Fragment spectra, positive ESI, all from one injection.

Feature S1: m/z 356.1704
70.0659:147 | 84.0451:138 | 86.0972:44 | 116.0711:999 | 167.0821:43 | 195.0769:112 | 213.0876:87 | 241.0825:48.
Ion formula probably C17H26NO7+. This ion alone may not settle the call. Confidence 0.85. Eluted at 6.1 min.
Peaks: 116.0711 C5H10NO2+; 86.0972 C5H12N+; 84.0451 C4H6NO+; 70.0659 C4H8N+

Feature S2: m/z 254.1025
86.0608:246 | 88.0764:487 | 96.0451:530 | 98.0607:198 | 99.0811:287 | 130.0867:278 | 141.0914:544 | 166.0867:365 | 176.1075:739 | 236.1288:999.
C12H16NO5+; most likely C12H15NO5 as [M+H]+. No structure assigned. Confidence 0.84. Eluted at 6.1 min.
Peaks: 176.1075 C11H14NO+ loss of CH2O4; 166.0867 C9H12NO2+ loss of C3H4O3; 141.0914 C8H13O2+ loss of C4H3NO3; 130.0867 C6H12NO2+ loss of C6H4O3; 99.0811 C6H11O+ loss of C6H5NO4; 98.0607 C5H8NO+ loss of C7H8O4; 96.0451 C5H6NO+ loss of C7H10O4; 88.0764 C4H10NO+ loss of C8H6O4; 86.0608 C4H8NO+ loss of C8H8O4

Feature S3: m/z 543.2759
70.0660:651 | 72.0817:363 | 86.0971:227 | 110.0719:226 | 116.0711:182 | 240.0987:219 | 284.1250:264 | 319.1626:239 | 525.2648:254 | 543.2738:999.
Fragments with one fitting formula: 116.0711 C5H10NO2+, 110.0719 C5H8N3+, 86.0971 C5H12N+, 72.0817 C4H10N+, 70.0660 C4H8N+. Possible markers: 110.0719 (histidine immonium), 86.0971 (leucine or isoleucine immonium), 70.0660 (proline immonium). Eluted at 6.0 min.

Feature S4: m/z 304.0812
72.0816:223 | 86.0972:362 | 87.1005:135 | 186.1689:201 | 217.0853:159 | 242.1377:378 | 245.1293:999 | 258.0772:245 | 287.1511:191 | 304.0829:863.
Neutral losses: CH2O2 to 258.0772. Fragments with one fitting formula: 86.0972 C5H12N+, 72.0816 C4H10N+. Possible markers: 86.0972 (leucine or isoleucine immonium). Eluted at 6.1 min.

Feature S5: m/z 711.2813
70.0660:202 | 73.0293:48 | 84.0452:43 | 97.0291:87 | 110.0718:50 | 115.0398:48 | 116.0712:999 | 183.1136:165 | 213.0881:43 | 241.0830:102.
Fragments with one fitting formula: 116.0712 C5H10NO2+, 110.0718 C5H8N3+, 97.0291 C5H5O2+, 70.0660 C4H8N+. Possible markers: 70.0660 (proline immonium). Eluted at 6.1 min.

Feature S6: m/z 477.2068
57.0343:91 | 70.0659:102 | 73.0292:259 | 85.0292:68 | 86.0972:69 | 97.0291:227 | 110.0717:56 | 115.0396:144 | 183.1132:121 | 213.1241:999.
Ranked ion formulas (unconfirmed): C20H33N2O11+ (score 0.30, explains 91%). Fragments with one fitting formula: 115.0396 C5H7O3+, 110.0717 C5H8N3+, 97.0291 C5H5O2+, 86.0972 C5H12N+, 85.0292 C4H5O2+, 73.0292 C3H5O2+, 70.0659 C4H8N+, 57.0343 C3H5O+. Eluted at 6.1 min.

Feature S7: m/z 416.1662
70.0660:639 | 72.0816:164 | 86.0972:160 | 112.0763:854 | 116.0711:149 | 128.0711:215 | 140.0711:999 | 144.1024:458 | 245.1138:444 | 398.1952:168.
Ion formula probably C17H26N3O9+. Confidence 0.56. Eluted at 6.1 min.
Peaks: 245.1138 C10H17N2O5+ loss of C7H9NO4; 144.1024 C7H14NO2+; 140.0711 C7H10NO2+; 128.0711 C6H10NO2+; 116.0711 C5H10NO2+; 112.0763 C6H10NO+; 86.0972 C5H12N+; 72.0816 C4H10N+; 70.0660 C4H8N+

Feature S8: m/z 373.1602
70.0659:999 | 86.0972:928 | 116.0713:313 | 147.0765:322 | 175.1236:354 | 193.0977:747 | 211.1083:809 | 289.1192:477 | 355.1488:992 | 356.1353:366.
Ion formula probably C16H25N2O8+. This ion alone may not settle the call. Confidence 0.87. Eluted at 6.1 min.
Peaks: 356.1353 C16H22NO8+ loss of NH3; 289.1192 C15H17N2O4+ loss of CH8O4; 211.1083 C10H15N2O3+ loss of C6H10O5; 193.0977 C10H13N2O2+ loss of C6H12O6; 175.1236 C11H15N2+ loss of C5H10O8; 147.0765 C5H11N2O3+; 116.0713 C5H10NO2+; 86.0972 C5H12N+; 70.0659 C4H8N+

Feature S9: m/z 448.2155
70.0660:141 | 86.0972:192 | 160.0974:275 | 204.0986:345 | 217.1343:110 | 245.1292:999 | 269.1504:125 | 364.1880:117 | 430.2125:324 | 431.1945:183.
Fragments with one fitting formula: 160.0974 C7H14NO3+, 86.0972 C5H12N+, 70.0660 C4H8N+. Possible markers: 86.0972 (leucine or isoleucine immonium). Eluted at 6.1 min.

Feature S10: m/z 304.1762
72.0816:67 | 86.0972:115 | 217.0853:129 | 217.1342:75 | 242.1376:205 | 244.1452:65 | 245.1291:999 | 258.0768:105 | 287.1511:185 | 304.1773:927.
Ion formula probably C15H22N5O2+. Confidence 0.52. Eluted at 6.1 min.
Peaks: 304.1773 C15H22N5O2+ (precursor); 287.1511 C15H19N4O2+ loss of NH3; 245.1291 C14H17N2O2+ loss of CH5N3; 244.1452 C14H18N3O+ loss of CH4N2O; 217.1342 C13H17N2O+ loss of C2H5N3O; 217.0853 C11H11N3O2+•; 86.0972 C5H12N+; 72.0816 C4H10N+

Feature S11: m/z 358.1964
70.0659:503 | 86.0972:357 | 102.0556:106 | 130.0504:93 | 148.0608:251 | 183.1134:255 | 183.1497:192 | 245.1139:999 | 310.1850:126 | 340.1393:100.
Tentatively Ile-Pro-Glu, CCC(C)C(N)C(=O)N1CCCC1C(=O)NC(CCC(=O)O)C(=O)O or a related isomer (C16H27N3O6, [M+H]+). Confidence 0.50. Eluted at 6.1 min.
Peaks: 245.1139 C10H17N2O5+ loss of C6H11NO; 183.1497 C10H19N2O+ loss of C6H9NO5; 183.1134 C9H15N2O2+ loss of C7H13NO4; 148.0608 C5H10NO4+; 130.0504 C5H8NO3+; 102.0556 C4H8NO2+; 86.0972 C5H12N+; 70.0659 C4H8N+

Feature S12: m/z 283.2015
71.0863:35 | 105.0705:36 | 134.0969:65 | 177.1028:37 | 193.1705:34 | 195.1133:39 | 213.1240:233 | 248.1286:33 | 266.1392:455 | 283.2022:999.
Ion formula probably C15H27N2O3+. This spectrum alone may not be enough to confirm it. Eluted at 6.1 min.

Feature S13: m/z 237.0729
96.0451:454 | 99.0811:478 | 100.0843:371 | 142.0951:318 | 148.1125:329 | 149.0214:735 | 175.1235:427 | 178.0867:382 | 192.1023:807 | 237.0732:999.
Fragments with one fitting formula: 99.0811 C6H11O+. Eluted at 6.1 min.

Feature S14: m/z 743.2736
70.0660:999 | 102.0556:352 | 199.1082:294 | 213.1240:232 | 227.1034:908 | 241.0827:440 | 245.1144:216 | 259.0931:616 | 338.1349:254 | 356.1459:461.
Ranked ion formulas (unconfirmed): C28H48N4O17P+ (score 0.09, explains 100%). Fragments with one fitting formula: 102.0556 C4H8NO2+, 70.0660 C4H8N+. Possible markers: 70.0660 (proline immonium). Eluted at 6.1 min.

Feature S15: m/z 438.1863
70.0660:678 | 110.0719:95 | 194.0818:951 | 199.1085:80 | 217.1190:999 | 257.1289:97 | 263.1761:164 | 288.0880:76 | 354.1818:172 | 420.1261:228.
Ion formula probably C18H29N3NaO8+. This ion alone may not settle the call. Confidence 0.60. Eluted at 6.0 min.
Peaks: 288.0880 C15H14NO5+ loss of C3H15N2NaO3; 263.1761 C15H23N2O2+ loss of C3H6NNaO6; 257.1289 C15H17N2O2+ loss of C3H12NNaO6; 217.1190 C9H17N2O4+; 199.1085 C9H15N2O3+; 194.0818 C10H12NO3+; 110.0719 C5H8N3+; 70.0660 C4H8N+

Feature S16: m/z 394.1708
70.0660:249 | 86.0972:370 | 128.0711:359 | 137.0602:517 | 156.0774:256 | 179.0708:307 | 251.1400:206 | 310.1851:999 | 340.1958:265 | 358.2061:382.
Neutral losses: C12H20O10 to 70.0660. Fragments with one fitting formula: 156.0774 C6H10N3O2+, 128.0711 C6H10NO2+, 86.0972 C5H12N+, 70.0660 C4H8N+. Possible markers: 86.0972 (leucine or isoleucine immonium), 70.0660 (proline immonium). Eluted at 6.1 min.

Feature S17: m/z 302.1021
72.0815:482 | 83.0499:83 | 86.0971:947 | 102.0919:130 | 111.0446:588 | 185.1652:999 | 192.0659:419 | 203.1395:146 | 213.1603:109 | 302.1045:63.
Ion formula probably C16H16NO5+. This ion alone may not settle the call. Eluted at 6.1 min.

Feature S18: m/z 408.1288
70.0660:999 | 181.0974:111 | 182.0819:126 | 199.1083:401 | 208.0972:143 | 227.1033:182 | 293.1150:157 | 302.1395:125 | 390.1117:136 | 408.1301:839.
Fragments with one fitting formula: 70.0660 C4H8N+. Possible markers: 70.0660 (proline immonium). Eluted at 6.1 min.

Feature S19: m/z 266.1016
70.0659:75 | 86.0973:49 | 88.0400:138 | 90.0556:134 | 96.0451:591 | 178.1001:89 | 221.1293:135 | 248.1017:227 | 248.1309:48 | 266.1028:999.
Ion formula probably C13H16NO5+. Confidence 0.72. Eluted at 6.1 min.
Peaks: 266.1028 C13H16NO5+ (precursor); 178.1001 C11H14O2+•; 96.0451 C5H6NO+ loss of C8H10O4; 90.0556 C3H8NO2+ loss of C10H8O3; 88.0400 C3H6NO2+ loss of C10H10O3; 86.0973 C5H12N+ loss of C8H4O5; 70.0659 C4H8N+ loss of C9H8O5

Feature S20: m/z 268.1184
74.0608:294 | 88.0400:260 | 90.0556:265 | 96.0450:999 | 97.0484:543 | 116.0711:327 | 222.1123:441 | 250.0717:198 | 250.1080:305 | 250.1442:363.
C13H18NO5+; most likely C13H17NO5 as [M+H]+. No structure assigned. Confidence 0.88. Eluted at 6.1 min.
Peaks: 250.1080 C13H16NO4+ loss of H2O; 116.0711 C5H10NO2+ loss of C8H8O3; 96.0450 C5H6NO+ loss of C8H12O4; 90.0556 C3H8NO2+ loss of C10H10O3; 88.0400 C3H6NO2+ loss of C10H12O3; 74.0608 C3H8NO+ loss of C10H10O4

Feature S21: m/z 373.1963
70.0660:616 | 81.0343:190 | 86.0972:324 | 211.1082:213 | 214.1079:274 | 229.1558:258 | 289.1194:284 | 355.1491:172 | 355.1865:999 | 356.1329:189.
C17H29N2O7+; most likely C17H28N2O7 as [M+H]+. No structure assigned. Confidence 0.85. Eluted at 6.1 min.
Peaks: 289.1194 C15H17N2O4+ loss of C2H12O3; 229.1558 C11H21N2O3+ loss of C6H8O4; 214.1079 C10H16NO4+ loss of C7H13NO3; 211.1082 C10H15N2O3+ loss of C7H14O4; 86.0972 C5H12N+; 81.0343 C5H5O+; 70.0660 C4H8N+

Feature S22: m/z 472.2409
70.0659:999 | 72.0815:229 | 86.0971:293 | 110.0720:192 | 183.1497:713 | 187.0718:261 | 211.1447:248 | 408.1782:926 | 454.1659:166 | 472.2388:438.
Fragments with one fitting formula: 110.0720 C5H8N3+, 86.0971 C5H12N+, 72.0815 C4H10N+, 70.0659 C4H8N+. Possible markers: 110.0720 (histidine immonium), 86.0971 (leucine or isoleucine immonium), 70.0659 (proline immonium). Eluted at 6.1 min.

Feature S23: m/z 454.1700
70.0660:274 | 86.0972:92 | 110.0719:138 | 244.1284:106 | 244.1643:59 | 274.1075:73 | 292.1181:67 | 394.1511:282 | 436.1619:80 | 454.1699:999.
Ranked ion formulas (unconfirmed): C20H25N5NaO6+ (score 0.14, explains 100%). Neutral losses: H2O to 436.1619, C2H4O2 to 394.1511, C6H10O5 to 292.1181, C6H12O6 to 274.1075. Fragments with one fitting formula: 110.0719 C5H8N3+, 86.0972 C5H12N+, 70.0660 C4H8N+. Possible markers: 110.0719 (histidine immonium), 86.0972 (leucine or isoleucine immonium), 70.0660 (proline immonium). Eluted at 6.1 min.

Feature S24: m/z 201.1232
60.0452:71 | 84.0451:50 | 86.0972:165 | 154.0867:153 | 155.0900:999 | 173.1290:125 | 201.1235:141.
The ion is C9H17N2O3+. Much of the strong signal is not assigned to this ion. Eluted at 6.1 min.

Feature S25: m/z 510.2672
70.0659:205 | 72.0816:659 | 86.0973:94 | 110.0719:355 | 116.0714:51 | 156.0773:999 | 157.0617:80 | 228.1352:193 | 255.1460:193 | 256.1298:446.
C22H36N7O7+; most likely C22H35N7O7 as [M+H]+. No structure assigned. Confidence 0.83. Eluted at 6.1 min.
Peaks: 256.1298 C11H18N3O4+; 228.1352 C10H18N3O3+; 157.0617 C6H9N2O3+; 156.0773 C6H10N3O2+; 116.0714 C5H10NO2+; 110.0719 C5H8N3+; 86.0973 C5H12N+; 72.0816 C4H10N+; 70.0659 C4H8N+

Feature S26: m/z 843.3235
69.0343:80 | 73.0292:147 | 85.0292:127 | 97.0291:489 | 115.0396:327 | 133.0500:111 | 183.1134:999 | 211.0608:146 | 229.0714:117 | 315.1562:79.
Fragments with one fitting formula: 115.0396 C5H7O3+, 97.0291 C5H5O2+, 85.0292 C4H5O2+, 73.0292 C3H5O2+, 69.0343 C4H5O+. Eluted at 6.1 min.

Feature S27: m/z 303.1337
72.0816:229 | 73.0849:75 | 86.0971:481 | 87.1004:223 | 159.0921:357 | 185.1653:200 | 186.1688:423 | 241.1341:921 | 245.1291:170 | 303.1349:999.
Ion formula probably C16H19N2O4+. Confidence 0.72. Eluted at 6.1 min.
Peaks: 303.1349 C16H19N2O4+ (precursor); 245.1291 C14H17N2O2+ loss of C2H2O2; 241.1341 C15H17N2O+ loss of CH2O3; 159.0921 C10H11N2+ loss of C6H8O4; 86.0971 C5H12N+; 72.0816 C4H10N+

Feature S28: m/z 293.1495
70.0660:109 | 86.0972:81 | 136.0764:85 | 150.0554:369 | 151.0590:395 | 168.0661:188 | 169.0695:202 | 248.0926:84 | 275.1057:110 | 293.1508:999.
Ion formula probably C15H21N2O4+. This scan alone may not settle the call. Confidence 0.89. Eluted at 6.1 min.
Peaks: 293.1508 C15H21N2O4+ (precursor); 248.0926 C13H14NO4+ loss of C2H7N; 168.0661 C8H10NO3+ loss of C7H11NO; 150.0554 C8H8NO2+ loss of C7H13NO2; 136.0764 C8H10NO+ loss of C7H11NO3; 86.0972 C5H12N+; 70.0660 C4H8N+

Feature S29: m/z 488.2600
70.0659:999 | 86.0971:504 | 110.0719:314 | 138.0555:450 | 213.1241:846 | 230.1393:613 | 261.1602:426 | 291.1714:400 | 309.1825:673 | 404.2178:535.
C22H38N3O9+; most likely C22H37N3O9 as [M+H]+. No structure assigned. This scan alone may not settle the call. Confidence 0.78. Eluted at 6.1 min.
Peaks: 404.2178 C18H32N2O8+•; 309.1825 C16H25N2O4+ loss of C6H13NO5; 291.1714 C16H23N2O3+ loss of C6H15NO6; 261.1602 C15H21N2O2+; 230.1393 C11H20NO4+; 213.1241 C10H17N2O3+; 138.0555 C7H8NO2+; 110.0719 C5H8N3+; 86.0971 C5H12N+; 70.0659 C4H8N+

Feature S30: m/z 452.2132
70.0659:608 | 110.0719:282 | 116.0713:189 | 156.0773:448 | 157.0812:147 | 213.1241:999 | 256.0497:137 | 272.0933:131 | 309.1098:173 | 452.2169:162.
Ion formula probably C20H30N5O7+. Confidence 0.53. Eluted at 6.1 min.
Peaks: 452.2169 C20H30N5O7+ (precursor); 309.1098 C14H17N2O6+ loss of C6H13N3O; 272.0933 C15H14NO4+ loss of C5H16N4O3; 213.1241 C10H17N2O3+; 156.0773 C6H10N3O2+; 116.0713 C5H10NO2+; 110.0719 C5H8N3+; 70.0659 C4H8N+

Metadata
Source given for the study: cereal vinegar sediment (food)
Instrument: Q Exactive HF-X
Material: cereal vinegar sediment
Method: positive mode, HSS T3, Q Exactive HF-X
Extract: 80% methanol
Title: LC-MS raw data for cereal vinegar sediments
